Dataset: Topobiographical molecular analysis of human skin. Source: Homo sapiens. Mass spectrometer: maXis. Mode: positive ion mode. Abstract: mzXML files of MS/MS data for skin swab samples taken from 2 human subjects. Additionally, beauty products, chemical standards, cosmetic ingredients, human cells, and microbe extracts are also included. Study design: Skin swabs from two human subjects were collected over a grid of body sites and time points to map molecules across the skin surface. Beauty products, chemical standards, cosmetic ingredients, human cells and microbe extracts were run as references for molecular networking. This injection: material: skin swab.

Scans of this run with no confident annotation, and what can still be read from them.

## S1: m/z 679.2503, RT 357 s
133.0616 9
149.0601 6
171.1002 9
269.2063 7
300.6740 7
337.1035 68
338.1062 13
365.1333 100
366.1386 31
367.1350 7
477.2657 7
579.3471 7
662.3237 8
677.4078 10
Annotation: Tentative composition C35H35N8O5S+. A better scan would help confirm this.
Peaks:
m/z 133.0616 C4H9N2O3+
m/z 171.1002 C9H15O3+
Possible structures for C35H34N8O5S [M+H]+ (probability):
[C-]#[N+]C(=Cc1cc2c(s1)-c1ccc(N(C)CCOC(=O)NCc3ccc(COc4nc(N)nc5nc[nH]c45)cc3)cc1C2(C)C)C(=O)OC, p=21%
COC(=O)C(C#N)=Cc1cc2c(s1)-c1ccc(N(C)CCOC(=O)NCc3ccc(COc4nc(N)nc5nc[nH]c45)cc3)cc1C2(C)C, p=11%
not listed, p=68%

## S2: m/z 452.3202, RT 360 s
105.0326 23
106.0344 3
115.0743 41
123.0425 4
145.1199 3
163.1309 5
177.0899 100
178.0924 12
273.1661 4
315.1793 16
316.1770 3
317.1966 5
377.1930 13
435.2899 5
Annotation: Tentatively Bis[2-(2-butoxyethoxy)ethyl] hexandioate, CCCCOCCOCCOC(=O)CCCCC(=O)OCCOCCOCCCC (C22H42O8, [M+NH4]+). A better scan would help confirm this.
Peaks:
m/z 105.0326 C7H5O+
m/z 115.0743 C6H11O2+
m/z 163.1309 C8H19O3+
m/z 177.0899 C11H13O2+
m/z 435.2899 C22H43O8+ loss of NH3
Possible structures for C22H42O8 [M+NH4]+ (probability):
Bis[2-(2-butoxyethoxy)ethyl] hexandioate, CCCCOCCOCCOC(=O)CCCCC(=O)OCCOCCOCCCC, p=69%
bis[2-[2-(2-methylpropoxy)ethoxy]ethyl] hexanedioate, CC(C)COCCOCCOC(=O)CCCCC(=O)OCCOCCOCC(C)C, p=6%
bis[2-(2-butoxyethoxy)ethyl] 2-propylpropanedioate, CCCCOCCOCCOC(=O)C(CCC)C(=O)OCCOCCOCCCC, p=3%
not listed, p=22%

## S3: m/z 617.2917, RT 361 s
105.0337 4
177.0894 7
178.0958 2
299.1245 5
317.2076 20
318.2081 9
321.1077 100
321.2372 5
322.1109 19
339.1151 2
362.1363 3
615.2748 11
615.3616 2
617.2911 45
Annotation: Tentative composition C31H46NaO11+. Another ion of the same compound would help confirm this.
Peaks:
m/z 105.0337 C7H5O+
m/z 617.2911 precursor

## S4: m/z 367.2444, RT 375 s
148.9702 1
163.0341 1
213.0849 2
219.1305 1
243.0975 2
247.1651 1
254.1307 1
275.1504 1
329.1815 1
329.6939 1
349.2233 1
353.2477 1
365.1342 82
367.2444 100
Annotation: Ion formula C19H36NaO5+; adduct and structure open. Another ion of the same compound would help confirm this.

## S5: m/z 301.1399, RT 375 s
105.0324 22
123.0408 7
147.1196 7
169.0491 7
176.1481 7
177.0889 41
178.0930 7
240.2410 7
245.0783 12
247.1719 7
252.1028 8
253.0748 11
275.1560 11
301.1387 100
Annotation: Tentative composition C16H22NaO4+.

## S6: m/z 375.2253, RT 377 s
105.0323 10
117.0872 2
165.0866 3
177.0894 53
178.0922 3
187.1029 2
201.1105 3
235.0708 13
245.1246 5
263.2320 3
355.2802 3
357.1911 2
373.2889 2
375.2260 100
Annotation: Tentative composition C21H31N2O4+.
Peaks:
m/z 105.0323 C7H5O+
m/z 165.0866 C5H13N2O4+
m/z 177.0894 C11H13O2+
m/z 201.1105 C10H17O4+
m/z 235.0708 C11H11N2O4+
m/z 245.1246 C14H17N2O2+
m/z 375.2260 precursor

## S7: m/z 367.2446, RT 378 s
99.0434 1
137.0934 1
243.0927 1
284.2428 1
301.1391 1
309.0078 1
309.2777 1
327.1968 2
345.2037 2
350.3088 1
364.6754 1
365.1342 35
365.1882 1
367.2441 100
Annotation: Ion formula C19H36NaO5+; adduct and structure open. Another ion of the same compound would help confirm this.

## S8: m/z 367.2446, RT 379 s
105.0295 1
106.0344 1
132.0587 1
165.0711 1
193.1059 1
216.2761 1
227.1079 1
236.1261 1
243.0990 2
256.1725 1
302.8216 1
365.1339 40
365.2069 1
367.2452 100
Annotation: Ion formula C19H36NaO5+; adduct and structure open. Another ion of the same compound would help confirm this.
